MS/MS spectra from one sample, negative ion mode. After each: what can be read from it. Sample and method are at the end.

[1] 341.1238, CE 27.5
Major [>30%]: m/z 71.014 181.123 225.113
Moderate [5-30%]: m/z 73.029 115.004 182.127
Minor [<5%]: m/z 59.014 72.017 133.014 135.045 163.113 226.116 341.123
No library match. No confident formula. Fragments with one fitting formula: 115.004 C4H3O4-, 73.029 C3H5O2-, 71.014 C3H3O2-.

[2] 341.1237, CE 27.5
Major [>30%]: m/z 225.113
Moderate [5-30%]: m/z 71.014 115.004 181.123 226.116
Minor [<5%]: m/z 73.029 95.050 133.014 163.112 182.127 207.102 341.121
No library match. No confident formula. Fragments with one fitting formula: 115.004 C4H3O4-, 71.014 C3H3O2-.

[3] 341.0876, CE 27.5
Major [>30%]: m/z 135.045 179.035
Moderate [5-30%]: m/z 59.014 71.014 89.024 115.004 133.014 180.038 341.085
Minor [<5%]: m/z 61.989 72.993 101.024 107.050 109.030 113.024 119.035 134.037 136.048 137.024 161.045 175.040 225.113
[M-H]- of C15H18O9; probably Caffeic acid 3-glucoside, O=C(O)C=Cc1ccc(O)c(OC2OC(CO)C(O)C(O)C2O)c1 or a near isomer. Estimated probability 0.86.
Structure candidates for C15H18O9 [M-H]-, most likely first: Glucocaffeic acid, O=C(O)C=Cc1ccc(OC2OC(CO)C(O)C(O)C2O)c(O)c1 0.10 | Caffeic acid hexoside, O=C(C=Cc1ccc(O)c(O)c1)OC1OC(CO)C(O)C(O)C1O 0.10 | Caffeic acid 3-glucoside, O=C(O)C=Cc1ccc(O)c(OC2OC(CO)C(O)C(O)C2O)c1 0.06 | other 0.74

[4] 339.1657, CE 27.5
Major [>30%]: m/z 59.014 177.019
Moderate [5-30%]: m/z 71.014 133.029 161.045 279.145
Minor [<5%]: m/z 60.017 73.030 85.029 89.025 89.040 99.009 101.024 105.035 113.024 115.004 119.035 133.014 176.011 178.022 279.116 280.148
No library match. No confident formula. Mass differences fit C2H4O2 to 279.145. Fragments with one fitting formula: 71.014 C3H3O2-, 59.014 C2H3O2-.

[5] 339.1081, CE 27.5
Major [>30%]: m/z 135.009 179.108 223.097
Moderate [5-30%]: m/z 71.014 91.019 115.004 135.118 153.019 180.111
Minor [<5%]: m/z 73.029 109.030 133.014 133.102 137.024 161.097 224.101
Tentative composition C16H19O8-. Estimated probability 0.89.

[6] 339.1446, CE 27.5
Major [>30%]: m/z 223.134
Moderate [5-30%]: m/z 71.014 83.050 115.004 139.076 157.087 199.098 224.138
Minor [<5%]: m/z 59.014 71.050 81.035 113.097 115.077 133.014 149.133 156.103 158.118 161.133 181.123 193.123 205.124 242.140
Ion C17H23O7-, likely [M-H]- of C17H24O7; structure open. Estimated probability 0.82.

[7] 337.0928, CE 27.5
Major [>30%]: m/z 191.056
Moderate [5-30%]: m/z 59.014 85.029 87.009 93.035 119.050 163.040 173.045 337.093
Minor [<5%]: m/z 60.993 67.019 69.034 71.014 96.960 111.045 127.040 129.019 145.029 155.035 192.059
Tentatively O=C(C=Cc1ccc(O)cc1)OC1CC(O)(C(=O)O)CC(O)C1O (C16H18O8, [M-H]-). Estimated probability 0.60.
Structure candidates for C16H18O8 [M-H]-, most likely first: O=C(C=Cc1ccc(O)cc1)OC1CC(O)(C(=O)O)CC(O)C1O 0.60 | O=C(C=Cc1ccc(O)cc1)OC1(C(=O)O)CC(O)C(O)C(O)C1 0.08 | 4-P-Coumaroylquinic acid, O=C(C=Cc1ccc(O)cc1)OC1C(O)CC(O)(C(=O)O)CC1O 0.03 | other 0.29

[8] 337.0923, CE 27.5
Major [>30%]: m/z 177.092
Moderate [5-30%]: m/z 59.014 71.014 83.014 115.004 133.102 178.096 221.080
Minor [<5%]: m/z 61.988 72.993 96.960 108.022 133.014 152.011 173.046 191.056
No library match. No confident formula. Fragments with one fitting formula: 133.102 C10H13-, 115.004 C4H3O4-, 83.014 C4H3O2-, 71.014 C3H3O2-, 59.014 C2H3O2-.

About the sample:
Organism listed for the study: Solanum nigrum
Instrument: Q Exactive
Dataset: Reference metabolome of Solanum nigrum, several tissues, redundant spectra removed
